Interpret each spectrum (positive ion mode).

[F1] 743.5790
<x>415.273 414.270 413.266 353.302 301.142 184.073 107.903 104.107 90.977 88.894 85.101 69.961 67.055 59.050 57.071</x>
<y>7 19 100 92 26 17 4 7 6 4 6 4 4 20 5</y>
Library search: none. No confident formula. By mass alone: 104.107 C5H14NO+, 85.101 C6H13+, 59.050 C3H7O+. RT = 2160 s

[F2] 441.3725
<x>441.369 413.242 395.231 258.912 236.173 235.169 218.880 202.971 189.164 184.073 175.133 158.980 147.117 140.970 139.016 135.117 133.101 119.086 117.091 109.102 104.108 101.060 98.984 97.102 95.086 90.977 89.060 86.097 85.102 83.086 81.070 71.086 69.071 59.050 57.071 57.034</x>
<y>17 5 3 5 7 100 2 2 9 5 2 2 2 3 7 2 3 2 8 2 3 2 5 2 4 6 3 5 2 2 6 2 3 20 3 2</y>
<label>"" "" "" "" "" "C15H23O2+" "" "" "C14H21+" "" "" "" "" "" "" "" "" "" "C6H13O2+" "" "" "" "" "" "" "" "" "" "" "" "C6H9+" "" "" "C3H7O+" "" ""</label>
Ion C30H49O2+, likely [M+H]+ of C30H48O2; structure open. Confidence 0.89. RT = 2160 s.
Candidates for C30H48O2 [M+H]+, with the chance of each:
- 11-oxo-beta-amyrin, CC1(C)CCC2(C)CCC3(C)C(=CC(=O)C4C5(C)CCC(O)C(C)(C)C5CCC43C)C2C1: 0.11
- 11-oxo-alpha-amyrin, CC1CCC2(C)CCC3(C)C(=CC(=O)C4C5(C)CCC(O)C(C)(C)C5CCC43C)C2C1C: 0.09
- something else: 0.80

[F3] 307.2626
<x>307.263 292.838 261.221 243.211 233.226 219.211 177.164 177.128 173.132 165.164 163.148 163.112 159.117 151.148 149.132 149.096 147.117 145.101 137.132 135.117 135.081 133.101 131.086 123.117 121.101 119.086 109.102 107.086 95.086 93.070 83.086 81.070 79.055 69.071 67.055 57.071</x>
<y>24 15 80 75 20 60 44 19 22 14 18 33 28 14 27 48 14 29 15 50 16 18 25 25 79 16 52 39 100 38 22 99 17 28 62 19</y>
<label>"C20H35O2+ precursor" "" "C18H29O+ (loss of C2H6O)" "C18H27+ (loss of C2H8O2)" "C17H29+ (loss of C3H6O2)" "C16H27+ (loss of C4H8O2)" "C13H21+ (loss of C7H14O2)" "C12H17O+ (loss of C8H18O)" "" "C12H21+ (loss of C8H14O2)" "C12H19+ (loss of C8H16O2)" "C11H15O+ (loss of C9H20O)" "C12H15+ (loss of C8H20O2)" "C11H19+ (loss of C9H16O2)" "C11H17+ (loss of C9H18O2)" "C10H13O+ (loss of C10H22O)" "C11H15+ (loss of C9H20O2)" "C11H13+ (loss of C9H22O2)" "C10H17+ (loss of C10H18O2)" "C10H15+ (loss of C10H20O2)" "C9H11O+ (loss of C11H24O)" "C10H13+ (loss of C10H22O2)" "C10H11+ (loss of C10H24O2)" "C9H15+ (loss of C11H20O2)" "C9H13+ (loss of C11H22O2)" "C9H11+ (loss of C11H24O2)" "C8H13+ (loss of C12H22O2)" "C8H11+" "C7H11+" "C7H9+" "C6H11+" "C6H9+" "C6H7+" "C5H9+" "C5H7+" "C4H9+"</label>
Ion C20H35O2+, likely [M+H]+ of C20H34O2; structure open. Class: Fatty Acyls. Confidence 0.92. RT = 2164 s

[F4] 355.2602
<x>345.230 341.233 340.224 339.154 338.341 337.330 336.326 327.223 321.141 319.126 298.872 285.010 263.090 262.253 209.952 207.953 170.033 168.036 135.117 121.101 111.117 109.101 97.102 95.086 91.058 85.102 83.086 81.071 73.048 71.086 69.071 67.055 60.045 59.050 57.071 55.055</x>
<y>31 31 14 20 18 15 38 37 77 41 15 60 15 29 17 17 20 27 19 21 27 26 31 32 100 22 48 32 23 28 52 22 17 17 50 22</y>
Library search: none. No confident formula. By mass alone: 135.117 C10H15+, 121.101 C9H13+, 111.117 C8H15+, 109.101 C8H13+, 97.102 C7H13+, 95.086 C7H11+, 85.102 C6H13+, 83.086 C6H11+, 81.071 C6H9+, 71.086 C5H11+, 69.071 C5H9+, 67.055 C5H7+. RT = 2167 s

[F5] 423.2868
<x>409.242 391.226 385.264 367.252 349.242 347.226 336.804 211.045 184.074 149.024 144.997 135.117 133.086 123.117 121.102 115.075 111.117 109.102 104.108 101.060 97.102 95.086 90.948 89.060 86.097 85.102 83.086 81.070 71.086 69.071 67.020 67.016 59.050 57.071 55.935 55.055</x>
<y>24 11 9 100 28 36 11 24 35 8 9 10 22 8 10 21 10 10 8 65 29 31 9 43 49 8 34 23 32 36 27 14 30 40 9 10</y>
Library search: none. No confident formula. By mass alone: 135.117 C10H15+, 133.086 C6H13O3+, 123.117 C9H15+, 121.102 C9H13+, 115.075 C6H11O2+, 111.117 C8H15+, 109.102 C8H13+, 101.060 C5H9O2+, 97.102 C7H13+, 95.086 C7H11+, 89.060 C4H9O2+, 86.097 C5H12N+, 85.102 C6H13+, 83.086 C6H11+, 81.070 C6H9+, 71.086 C5H11+, 69.071 C5H9+, 59.050 C3H7O+, 55.055 C4H7+. Possible markers: 133.086 (polyethylene glycol unit), 89.060 (polyethylene glycol unit). RT = 2174 s

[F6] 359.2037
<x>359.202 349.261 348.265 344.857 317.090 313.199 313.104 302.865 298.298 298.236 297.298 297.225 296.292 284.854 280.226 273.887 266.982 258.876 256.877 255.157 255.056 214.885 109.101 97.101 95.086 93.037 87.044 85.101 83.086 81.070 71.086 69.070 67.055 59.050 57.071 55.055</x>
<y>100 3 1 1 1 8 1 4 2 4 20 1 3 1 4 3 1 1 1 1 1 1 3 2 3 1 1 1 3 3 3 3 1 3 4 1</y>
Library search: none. No confident formula. Losses from the precursor: CH2O2 to 313.199. By mass alone: 109.101 C8H13+, 97.101 C7H13+, 95.086 C7H11+, 85.101 C6H13+, 83.086 C6H11+, 81.070 C6H9+, 71.086 C5H11+, 69.070 C5H9+, 67.055 C5H7+, 59.050 C3H7O+, 55.055 C4H7+. RT = 2179 s

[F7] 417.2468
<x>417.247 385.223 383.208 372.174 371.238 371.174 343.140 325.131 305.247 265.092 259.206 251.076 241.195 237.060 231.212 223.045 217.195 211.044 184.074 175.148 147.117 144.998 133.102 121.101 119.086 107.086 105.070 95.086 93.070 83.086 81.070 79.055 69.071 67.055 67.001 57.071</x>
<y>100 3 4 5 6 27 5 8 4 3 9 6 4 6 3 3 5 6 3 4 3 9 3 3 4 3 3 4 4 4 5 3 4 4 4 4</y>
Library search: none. No confident formula. Losses from the precursor: CH4O to 385.223. By mass alone: 147.117 C11H15+, 133.102 C10H13+, 121.101 C9H13+, 119.086 C9H11+, 107.086 C8H11+, 105.070 C8H9+, 95.086 C7H11+, 93.070 C7H9+, 83.086 C6H11+, 81.070 C6H9+, 79.055 C6H7+, 67.055 C5H7+. RT = 2180 s

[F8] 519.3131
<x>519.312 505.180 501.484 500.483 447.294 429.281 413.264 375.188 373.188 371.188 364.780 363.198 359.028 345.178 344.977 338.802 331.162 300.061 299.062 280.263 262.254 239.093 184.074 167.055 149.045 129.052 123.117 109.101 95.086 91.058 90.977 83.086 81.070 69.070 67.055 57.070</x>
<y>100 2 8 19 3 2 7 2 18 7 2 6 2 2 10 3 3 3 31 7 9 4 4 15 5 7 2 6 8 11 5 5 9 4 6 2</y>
Likely siloxane background ion. A better scan would help confirm this. Confidence 0.93. RT = 2181 s

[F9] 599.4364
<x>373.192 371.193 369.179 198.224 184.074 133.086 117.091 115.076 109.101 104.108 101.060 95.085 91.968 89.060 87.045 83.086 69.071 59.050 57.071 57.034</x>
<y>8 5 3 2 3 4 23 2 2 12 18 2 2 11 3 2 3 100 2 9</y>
<label>"" "C15H31O10+" "" "" "" "C6H13O3+" "C6H13O2+" "" "" "" "C5H9O2+" "" "" "C4H9O2+" "" "" "" "C3H7O+" "" "C3H5O+"</label>
[M+H]+ of C30H62O11; a weak lead is CC(O)COC(C)COC(C)COC(C)COC(C)COCC(C)OCC(C)OCC(C)OCC(C)OCC(C)O or something close to it. Class: Organooxygen compounds. Confidence 0.52. RT = 2184 s.
Candidates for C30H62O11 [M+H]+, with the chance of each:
- PPG (10), CC(O)COC(C)COC(C)COC(C)COC(C)COC(C)COC(C)COC(C)COC(C)COC(C)CO: 0.30
- CC(O)COC(C)COC(C)COC(C)COC(C)COCC(C)OCC(C)OCC(C)OCC(C)OCC(C)O: 0.13
- something else: 0.57

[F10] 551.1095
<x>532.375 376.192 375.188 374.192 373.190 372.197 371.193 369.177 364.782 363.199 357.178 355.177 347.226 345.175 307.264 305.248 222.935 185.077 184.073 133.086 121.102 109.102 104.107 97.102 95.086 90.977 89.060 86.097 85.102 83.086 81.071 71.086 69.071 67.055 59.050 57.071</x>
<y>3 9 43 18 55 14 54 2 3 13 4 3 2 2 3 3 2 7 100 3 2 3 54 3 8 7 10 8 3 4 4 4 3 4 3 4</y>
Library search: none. No confident formula. By mass alone: 104.107 C5H14NO+, 95.086 C7H11+, 89.060 C4H9O2+, 86.097 C5H12N+. Possible markers: 104.107 (choline). RT = 2186 s

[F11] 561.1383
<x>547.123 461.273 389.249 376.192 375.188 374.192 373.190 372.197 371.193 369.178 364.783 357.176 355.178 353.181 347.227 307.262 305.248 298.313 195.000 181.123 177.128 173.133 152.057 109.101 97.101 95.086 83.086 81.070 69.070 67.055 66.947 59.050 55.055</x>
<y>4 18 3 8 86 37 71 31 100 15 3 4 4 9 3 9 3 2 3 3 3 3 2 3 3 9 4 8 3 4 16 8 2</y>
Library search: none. No confident formula. By mass alone: 95.086 C7H11+, 81.070 C6H9+, 59.050 C3H7O+. RT = 2187 s

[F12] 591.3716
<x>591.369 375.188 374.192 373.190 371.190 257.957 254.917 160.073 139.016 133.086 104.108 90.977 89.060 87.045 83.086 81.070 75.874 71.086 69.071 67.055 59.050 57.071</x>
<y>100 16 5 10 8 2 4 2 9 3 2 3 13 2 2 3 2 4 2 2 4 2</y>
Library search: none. No confident formula. By mass alone: 133.086 C6H13O3+, 104.108 C5H14NO+, 89.060 C4H9O2+, 87.045 C4H7O2+, 83.086 C6H11+, 81.070 C6H9+, 71.086 C5H11+, 67.055 C5H7+, 59.050 C3H7O+. Possible markers: 133.086 (polyethylene glycol unit), 89.060 (polyethylene glycol unit). RT = 2194 s

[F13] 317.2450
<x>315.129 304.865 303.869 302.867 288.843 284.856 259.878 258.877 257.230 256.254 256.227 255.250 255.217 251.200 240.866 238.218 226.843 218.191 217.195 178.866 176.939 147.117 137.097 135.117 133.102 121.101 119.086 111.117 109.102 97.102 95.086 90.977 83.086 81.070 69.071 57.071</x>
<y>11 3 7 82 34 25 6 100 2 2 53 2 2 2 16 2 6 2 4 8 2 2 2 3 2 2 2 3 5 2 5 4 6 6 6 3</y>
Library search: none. No confident formula. By mass alone: 95.086 C7H11+, 83.086 C6H11+, 81.070 C6H9+, 69.071 C5H9+. RT = 2196 s

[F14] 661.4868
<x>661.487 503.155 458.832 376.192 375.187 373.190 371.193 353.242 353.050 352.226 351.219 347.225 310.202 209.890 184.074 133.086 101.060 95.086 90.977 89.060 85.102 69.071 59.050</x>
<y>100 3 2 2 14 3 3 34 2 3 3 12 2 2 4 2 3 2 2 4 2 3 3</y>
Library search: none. No confident formula. By mass alone: 133.086 C6H13O3+, 101.060 C5H9O2+, 95.086 C7H11+, 89.060 C4H9O2+, 85.102 C6H13+, 59.050 C3H7O+. RT = 2198 s

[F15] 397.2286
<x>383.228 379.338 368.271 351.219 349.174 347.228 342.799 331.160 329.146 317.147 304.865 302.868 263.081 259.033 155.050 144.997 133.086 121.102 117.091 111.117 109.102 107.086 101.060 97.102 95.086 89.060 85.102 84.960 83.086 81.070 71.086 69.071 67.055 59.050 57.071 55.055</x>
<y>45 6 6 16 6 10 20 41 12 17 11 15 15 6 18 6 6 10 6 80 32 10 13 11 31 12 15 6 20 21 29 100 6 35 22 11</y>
<label>"" "" "" "C23H29NO2+•" "" "" "" "C22H20FN2+ (loss of C2H10O2)" "" "C21H18FN2+ (loss of C3H12O2)" "" "" "" "" "C11H7O+" "" "" "" "C6H13O2+" "C8H15+" "C8H13+" "C8H11+" "C5H9O2+" "C7H13+" "C7H11+" "" "C6H13+" "" "C6H11+" "C6H9+" "C5H11+" "C5H9+" "C5H7+" "C3H7O+" "C4H9+" "C4H7+"</label>
Best ion formula, uncertain: C24H30FN2O2+. Confidence 0.51. RT = 2199 s

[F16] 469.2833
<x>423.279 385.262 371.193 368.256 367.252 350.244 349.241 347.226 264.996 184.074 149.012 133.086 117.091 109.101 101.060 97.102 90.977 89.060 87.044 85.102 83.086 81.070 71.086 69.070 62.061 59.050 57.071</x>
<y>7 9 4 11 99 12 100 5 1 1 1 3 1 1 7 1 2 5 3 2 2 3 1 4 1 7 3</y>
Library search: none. No confident formula. By mass alone: 101.060 C5H9O2+, 89.060 C4H9O2+. RT = 2200 s

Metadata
Sample origin: Bathymodiolus azoricus
MS platform: Q Exactive
Preparation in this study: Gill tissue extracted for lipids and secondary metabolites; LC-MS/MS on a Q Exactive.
Material: gill tissue
Project: Bathymodiolus comp
Accession: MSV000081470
